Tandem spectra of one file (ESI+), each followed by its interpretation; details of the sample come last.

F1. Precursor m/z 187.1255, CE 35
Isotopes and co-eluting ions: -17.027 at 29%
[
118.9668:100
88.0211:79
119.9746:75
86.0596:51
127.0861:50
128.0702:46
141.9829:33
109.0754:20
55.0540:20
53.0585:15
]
The ion is C9H19N2S+. A better scan would help confirm this. Much of the strong signal is not assigned to this ion. tR 6.1 min.

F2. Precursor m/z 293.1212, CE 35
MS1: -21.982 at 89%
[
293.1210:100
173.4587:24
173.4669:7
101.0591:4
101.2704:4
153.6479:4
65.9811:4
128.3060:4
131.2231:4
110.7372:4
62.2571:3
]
Best ion formula, uncertain: C11H18N4NaO4+. A better scan would help confirm this. tR 5.3 min.

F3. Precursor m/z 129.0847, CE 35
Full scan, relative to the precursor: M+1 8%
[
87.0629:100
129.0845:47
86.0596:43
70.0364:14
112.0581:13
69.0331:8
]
The ion is C5H10N3O+. What was isolated is the M+1 isotope of that ion. tR 4.8 min.

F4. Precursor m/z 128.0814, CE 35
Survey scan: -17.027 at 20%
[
86.0595:100 "C4H8NO+ (CH2N2 lost)"
128.0812:35 "C5H10N3O+ (precursor)"
69.0331:22 "C4H5O+ (CH5N3 lost)"
120.6131:16
53.5214:14
57.5541:13
55.3494:11
]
The ion is C5H10N3O+. Estimated probability 1.00. tR 5.7 min.
Possible structures (probability): 4-guanidinobutanoic acid, NC(N)=NCCCC(=O)O as [M+H-H2O]+, p=0.07 | NC1=NCCCC(=O)N1 as [M+H]+ (in silico), p=0.04 | other, p=0.89

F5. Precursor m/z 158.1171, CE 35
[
158.1168:100 "C8H16NO2+ (precursor)"
70.0647:78 "C4H8N+ (C4H8O2 lost)"
113.0704:24
143.0722:8
61.0205:7
94.9196:6
]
C8H16NO2+; most likely C8H15NO2 as [M+H]+. No structure assigned. Estimated probability 0.77. tR 4.7 min.

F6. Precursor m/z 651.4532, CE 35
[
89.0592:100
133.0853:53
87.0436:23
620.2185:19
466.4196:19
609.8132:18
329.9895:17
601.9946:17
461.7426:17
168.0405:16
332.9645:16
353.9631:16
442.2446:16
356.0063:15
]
No formula scored well. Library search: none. tR 5.2 min.

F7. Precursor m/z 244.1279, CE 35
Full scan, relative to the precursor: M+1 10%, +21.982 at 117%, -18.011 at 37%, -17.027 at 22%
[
86.0595:100 "C4H8NO+ (C6H10N2O3 lost)"
142.0855:40 "C7H12NO2+ (C3H6N2O2 lost)"
170.0802:19 "C8H12NO3+ (C2H6N2O lost)"
70.0648:11 "C4H8N+ (C6H10N2O4 lost)"
68.0489:8 "C4H6N+ (C6H12N2O4 lost)"
96.0110:7
173.9689:7
75.9392:7
230.7433:7
135.8416:6
66.9578:6
]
C10H18N3O4+; most likely C10H17N3O4 as [M+H]+. No structure assigned. Class: Carboxylic acids and derivatives. Estimated probability 0.82. tR 4.9 min.

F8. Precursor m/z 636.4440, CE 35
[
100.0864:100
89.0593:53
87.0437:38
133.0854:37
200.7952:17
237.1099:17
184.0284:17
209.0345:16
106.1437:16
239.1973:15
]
No formula scored well. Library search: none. tR 4.4 min.

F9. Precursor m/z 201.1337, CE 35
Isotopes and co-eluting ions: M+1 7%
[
142.0855:100 "C7H12NO2+ (CH5N3 lost)"
201.1337:83 "C8H17N4O2+ (precursor)"
72.0803:41 "C4H10N+ (C4H7N3O2 lost)"
141.1014:29 "C7H13N2O+ (CH4N2O lost)"
73.0643:20 "C4H9O+ (C4H8N4O lost)"
55.0539:19 "C4H7+ (C4H10N4O2 lost)"
70.0647:19 "C4H8N+ (C4H9N3O2 lost)"
100.0387:11 "C4H6NO2+ (C4H11N3 lost)"
159.1120:11 "C7H15N2O2+ (CH2N2 lost)"
132.0471:8
113.9627:8
108.0285:7
174.7956:7
162.0104:7
]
C8H17N4O2+; most likely C8H16N4O2 as [M+H]+. No structure assigned. Estimated probability 0.88. tR 4.8 min.
Possible structures for C8H16N4O2 [M+H]+ (probability): CC(=O)C(=O)NCCCCNC(=N)N (in silico), p=0.19 | N=C(N)NCCCCNC(=O)C=CO (in silico), p=0.03 | other, p=0.78

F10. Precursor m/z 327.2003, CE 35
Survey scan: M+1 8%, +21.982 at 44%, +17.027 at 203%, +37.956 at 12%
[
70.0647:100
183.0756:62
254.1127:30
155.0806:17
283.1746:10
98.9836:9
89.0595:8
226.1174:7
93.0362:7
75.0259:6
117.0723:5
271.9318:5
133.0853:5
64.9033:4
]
No formula scored well. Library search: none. tR 6.5 min.

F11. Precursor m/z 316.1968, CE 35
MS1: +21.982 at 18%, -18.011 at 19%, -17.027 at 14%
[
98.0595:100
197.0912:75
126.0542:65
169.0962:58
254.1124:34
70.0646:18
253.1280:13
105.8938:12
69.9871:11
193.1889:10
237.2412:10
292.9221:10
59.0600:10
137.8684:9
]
No formula scored well. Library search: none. tR 4.5 min.

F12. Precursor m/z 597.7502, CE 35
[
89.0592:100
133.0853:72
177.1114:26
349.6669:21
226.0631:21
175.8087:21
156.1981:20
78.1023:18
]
No formula scored well. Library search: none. tR 5.2 min.

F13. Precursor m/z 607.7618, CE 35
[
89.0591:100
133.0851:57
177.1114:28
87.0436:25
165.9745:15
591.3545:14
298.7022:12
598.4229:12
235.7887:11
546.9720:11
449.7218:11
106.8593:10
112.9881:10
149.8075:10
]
No formula scored well. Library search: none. The spectrum may be mixed. tR 4.5 min.

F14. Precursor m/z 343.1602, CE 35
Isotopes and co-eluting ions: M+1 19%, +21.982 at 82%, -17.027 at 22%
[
128.0700:100 "C6H10NO2+"
240.2314:21
241.1178:12 "C11H17N2O4+ (C3H6N2O2 lost)"
269.1122:9 "C12H17N2O5+ (C2H6N2O lost)"
118.1177:8
]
Best ion formula, uncertain: C14H23N4O6+. Estimated probability 0.57. tR 4.7 min.

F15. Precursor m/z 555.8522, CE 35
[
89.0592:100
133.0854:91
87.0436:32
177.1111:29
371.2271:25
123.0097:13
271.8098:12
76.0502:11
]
No formula scored well. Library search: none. The spectrum may be mixed. tR 6.4 min.

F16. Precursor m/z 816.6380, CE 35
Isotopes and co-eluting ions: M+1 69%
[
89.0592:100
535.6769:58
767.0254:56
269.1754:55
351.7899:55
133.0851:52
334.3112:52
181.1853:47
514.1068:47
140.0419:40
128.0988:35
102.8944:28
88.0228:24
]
Best ion formula, uncertain: C42H90NO13+. Much of the strong signal is not assigned to this ion. tR 4.5 min.

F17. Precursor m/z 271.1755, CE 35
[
98.0595:100 "C5H8NO+ (C7H15N3O2 lost)"
126.0544:56 "C6H8NO2+ (C6H15N3O lost)"
70.0647:51 "C4H8N+"
197.0913:40 "C9H13N2O3+ (C3H10N2 lost)"
169.0965:40 "C8H13N2O2+ (C4H10N2O lost)"
72.0803:16 "C4H10N+ (C8H13N3O3 lost)"
183.0756:14 "C8H11N2O3+ (C4H12N2 lost)"
155.0807:6 "C7H11N2O2+ (C5H12N2O lost)"
156.0761:3
115.0861:3
]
Best ion formula, uncertain: C12H23N4O3+. Estimated probability 0.86. The spectrum may be mixed. tR 4.5 min.

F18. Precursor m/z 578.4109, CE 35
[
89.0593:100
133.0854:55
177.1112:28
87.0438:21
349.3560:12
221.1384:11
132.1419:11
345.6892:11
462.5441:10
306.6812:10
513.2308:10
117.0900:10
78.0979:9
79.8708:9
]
No formula scored well. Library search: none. The spectrum may be mixed. tR 4.6 min.

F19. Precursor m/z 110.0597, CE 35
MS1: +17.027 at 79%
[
110.0594:100 "C6H8NO+ (precursor)"
67.0413:10
95.0360:9 "C5H5NO+•"
82.0646:7 "C5H8N+ (CO lost)"
53.0645:4
56.0204:3
63.9507:3
]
C6H8NO+; most likely C6H7NO as [M+H]+. No structure assigned. Estimated probability 0.75. tR 5.3 min.
Possible structures for C6H7NO [M+H]+ (probability): 1-Methyl-2-pyridone, Cn1ccccc1=O, p=0.15 | Cn1cccc1C=O, p=0.11 | other, p=0.74

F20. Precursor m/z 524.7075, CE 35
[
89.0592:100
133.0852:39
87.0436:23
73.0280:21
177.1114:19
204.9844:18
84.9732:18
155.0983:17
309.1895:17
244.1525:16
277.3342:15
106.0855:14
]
No formula scored well. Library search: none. The spectrum may be mixed. tR 5.4 min.

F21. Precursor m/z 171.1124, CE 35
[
112.0751:100 "C6H10NO+ (C2H5NO lost)"
72.0439:76 "C3H6NO+ (C5H9NO lost)"
171.1120:43 "C8H15N2O2+ (precursor)"
55.0539:28 "C4H7+ (C4H8N2O2 lost)"
89.0704:23 "C3H9N2O+ (C5H6O lost)"
113.0702:22 "C5H9N2O+ (C3H6O lost)"
81.0330:21 "C5H5O+ (C3H10N2O lost)"
69.0443:12 "C3H5N2+ (C5H10O2 lost)"
53.0382:9 "C4H5+ (C4H10N2O2 lost)"
84.0805:9 "C5H10N+ (C3H5NO2 lost)"
60.0553:7
58.0283:7 "C2H4NO+ (C6H11NO lost)"
68.0491:6 "C4H6N+ (C4H9NO2 lost)"
59.0489:6 "C3H7O+ (C5H8N2O lost)"
]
Best ion formula, uncertain: C8H15N2O2+. Estimated probability 0.85. The spectrum may be mixed. tR 5.6 min.

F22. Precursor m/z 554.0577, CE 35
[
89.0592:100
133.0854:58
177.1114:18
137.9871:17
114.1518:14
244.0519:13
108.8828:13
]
No formula scored well. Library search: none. The spectrum may be mixed. tR 4.5 min.

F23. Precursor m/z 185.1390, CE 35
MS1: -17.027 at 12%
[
70.0647:100 "C4H8N+ (C4H9N3O lost)"
116.9712:39
117.9792:36
112.0865:21 "C5H10N3+ (C3H7NO lost)"
57.9345:10
58.9423:7
140.9953:7
98.9609:6
119.0995:6
105.1099:6
52.0720:5
171.1299:5
]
Best ion formula, uncertain: C8H17N4O+. The call may need more than this one scan. Estimated probability 0.82. tR 5.1 min.

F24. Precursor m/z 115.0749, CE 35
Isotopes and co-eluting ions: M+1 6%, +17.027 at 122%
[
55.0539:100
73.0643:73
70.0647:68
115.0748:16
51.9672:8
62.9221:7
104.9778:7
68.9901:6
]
Neutral losses: C2H2O to 73.0643, C2H4O2 to 55.0539. No formula scored well. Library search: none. tR 4.4 min.

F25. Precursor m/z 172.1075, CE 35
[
70.0647:100 "C4H8N+ (C3H6N2O2 lost)"
72.0440:35 "C3H6NO+ (C4H8N2O lost)"
112.0747:30 "C6H10NO+ (CH4N2O lost)"
98.0595:26 "C5H8NO+ (C2H6N2O lost)"
147.9089:26
128.1293:23
73.0472:21
112.0697:21
]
C7H14N3O2+; most likely C7H13N3O2 as [M+H]+. No structure assigned. Estimated probability 0.77. tR 5.2 min.
Possible structures for C7H13N3O2 [M+H]+ (probability): 8-amino-[1,4]diazonane-2,5-dione, NC1CCCNC(=O)CNC1=O, p=0.11 | other, p=0.89

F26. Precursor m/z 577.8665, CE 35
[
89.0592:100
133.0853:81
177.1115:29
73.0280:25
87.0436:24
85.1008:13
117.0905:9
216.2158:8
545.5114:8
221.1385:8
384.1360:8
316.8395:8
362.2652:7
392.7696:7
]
No formula scored well. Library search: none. The spectrum may be mixed. tR 4.6 min.

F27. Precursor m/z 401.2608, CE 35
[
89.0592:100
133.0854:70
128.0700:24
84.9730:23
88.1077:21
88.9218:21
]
No formula scored well. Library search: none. tR 6.1 min.

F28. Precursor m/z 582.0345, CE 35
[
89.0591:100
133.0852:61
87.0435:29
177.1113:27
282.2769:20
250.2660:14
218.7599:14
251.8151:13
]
No formula scored well. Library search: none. The spectrum may be mixed. tR 5.4 min.

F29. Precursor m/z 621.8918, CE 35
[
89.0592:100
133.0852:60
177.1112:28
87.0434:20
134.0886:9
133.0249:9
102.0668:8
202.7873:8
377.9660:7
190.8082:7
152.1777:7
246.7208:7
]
No formula scored well. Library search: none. The spectrum may be mixed. tR 5.2 min.

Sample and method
Sample origin: Homo sapiens
Instrument: Obitrap ID-X Tribrid
Time: 834 days post-mortem
Method: HILIC, positive ESI, metabolomics
Decomposition stage: Skeletonised
Clinical group: deceased body donor
Material: tibial bone
Project: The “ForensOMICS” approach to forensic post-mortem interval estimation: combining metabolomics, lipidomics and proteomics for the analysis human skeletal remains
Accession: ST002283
